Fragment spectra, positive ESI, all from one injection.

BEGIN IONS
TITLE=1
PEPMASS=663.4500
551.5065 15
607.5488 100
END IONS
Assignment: Ion formula C42H64O4P+; adduct and structure open. This scan alone may not settle the call. Much of the strong signal is not assigned to this ion. Observed at 78.8 min.

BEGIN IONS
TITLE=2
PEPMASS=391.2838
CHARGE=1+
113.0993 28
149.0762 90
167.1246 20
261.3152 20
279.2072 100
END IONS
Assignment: Best ion formula, uncertain: C24H39O4+. This scan alone may not settle the call. Much of the strong signal is not assigned to this ion. Observed at 79.3 min.

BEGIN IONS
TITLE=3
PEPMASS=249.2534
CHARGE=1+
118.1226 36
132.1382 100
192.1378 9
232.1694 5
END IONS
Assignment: Fragments with one fitting formula: 132.1382 C7H18NO+, 118.1226 C6H16NO+. No confident formula. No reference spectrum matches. Observed at 78.7 min.

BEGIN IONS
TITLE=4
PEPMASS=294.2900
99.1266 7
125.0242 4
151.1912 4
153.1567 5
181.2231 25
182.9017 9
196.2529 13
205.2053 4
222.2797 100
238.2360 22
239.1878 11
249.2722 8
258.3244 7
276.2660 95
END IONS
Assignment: Ion formula C18H36N3+; adduct and structure open. This scan alone may not settle the call. Much of the strong signal is not assigned to this ion. Observed at 79.5 min.

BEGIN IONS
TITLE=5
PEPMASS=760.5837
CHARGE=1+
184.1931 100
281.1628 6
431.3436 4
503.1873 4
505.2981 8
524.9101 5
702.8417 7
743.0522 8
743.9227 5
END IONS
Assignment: Ion formula C42H83NO8P+; adduct and structure open. This scan alone may not settle the call. Much of the strong signal is not assigned to this ion. Observed at 78.8 min.

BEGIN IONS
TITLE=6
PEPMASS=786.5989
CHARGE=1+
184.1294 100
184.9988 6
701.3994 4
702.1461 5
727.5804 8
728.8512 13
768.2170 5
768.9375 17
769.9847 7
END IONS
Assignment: Best ion formula, uncertain: C44H85NO8P+. Much of the strong signal is not assigned to this ion. Observed at 79.2 min.

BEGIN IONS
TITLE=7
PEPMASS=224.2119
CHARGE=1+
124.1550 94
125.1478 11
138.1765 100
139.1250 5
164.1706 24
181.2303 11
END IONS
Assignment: Ion formula C13H26N3+; adduct and structure open. This scan alone may not settle the call. Much of the strong signal is not assigned to this ion. Observed at 78.8 min.

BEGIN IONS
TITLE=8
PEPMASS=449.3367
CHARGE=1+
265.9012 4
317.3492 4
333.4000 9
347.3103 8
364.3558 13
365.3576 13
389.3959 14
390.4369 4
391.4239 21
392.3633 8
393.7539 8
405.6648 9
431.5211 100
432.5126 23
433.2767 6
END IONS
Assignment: Best ion formula, uncertain: C26H45N2O4+. This scan alone may not settle the call. Much of the strong signal is not assigned to this ion. Observed at 78.8 min.

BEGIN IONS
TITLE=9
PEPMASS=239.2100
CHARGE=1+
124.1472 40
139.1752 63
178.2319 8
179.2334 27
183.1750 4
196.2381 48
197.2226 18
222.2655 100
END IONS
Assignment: Ion formula C14H27N2O+; adduct and structure open. This scan alone may not settle the call. Much of the strong signal is not assigned to this ion. Observed at 79.4 min.

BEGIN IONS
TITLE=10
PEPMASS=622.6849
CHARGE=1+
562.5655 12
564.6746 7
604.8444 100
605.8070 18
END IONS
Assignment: Best ion formula, uncertain: C42H88NO+. This scan alone may not settle the call. Observed at 79.0 min.

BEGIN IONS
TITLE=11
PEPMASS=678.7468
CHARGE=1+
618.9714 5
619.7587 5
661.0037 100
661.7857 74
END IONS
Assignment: Likely inorganic or metal-containing ion. This scan alone may not settle the call. Observed at 79.2 min.

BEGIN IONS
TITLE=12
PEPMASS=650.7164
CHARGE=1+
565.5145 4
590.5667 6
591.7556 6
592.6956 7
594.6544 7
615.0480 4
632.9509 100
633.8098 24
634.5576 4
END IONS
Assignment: Likely inorganic or metal-containing ion. Observed at 78.9 min.

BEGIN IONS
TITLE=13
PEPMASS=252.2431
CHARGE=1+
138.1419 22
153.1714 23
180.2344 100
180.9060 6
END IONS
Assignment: Ion formula C15H30N3+; adduct and structure open. This scan alone may not settle the call. Much of the strong signal is not assigned to this ion. Observed at 79.3 min.

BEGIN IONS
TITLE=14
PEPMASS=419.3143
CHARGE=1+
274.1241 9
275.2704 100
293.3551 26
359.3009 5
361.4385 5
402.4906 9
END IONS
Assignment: Best ion formula, uncertain: C26H43O4+. This scan alone may not settle the call. Much of the strong signal is not assigned to this ion. Observed at 79.2 min.

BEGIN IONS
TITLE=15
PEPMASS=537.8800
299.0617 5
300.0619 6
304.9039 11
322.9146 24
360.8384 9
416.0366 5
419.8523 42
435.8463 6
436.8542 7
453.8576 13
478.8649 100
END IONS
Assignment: Likely inorganic or metal-containing ion. Observed at 79.1 min.

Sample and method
Species: Homo sapiens
Instrument: LTQ Orbitrap Velos
Study design: Lipidomics of primary human airway epithelial cells infected with icMERS-CoV or mock-infected, sampled over a 0-48 h time course. The study asks how the host lipid profile changes during coronavirus infection.
Time: 24 h
Material: primary human airway epithelial cells
Treatment: icMERS-CoV infection
Method: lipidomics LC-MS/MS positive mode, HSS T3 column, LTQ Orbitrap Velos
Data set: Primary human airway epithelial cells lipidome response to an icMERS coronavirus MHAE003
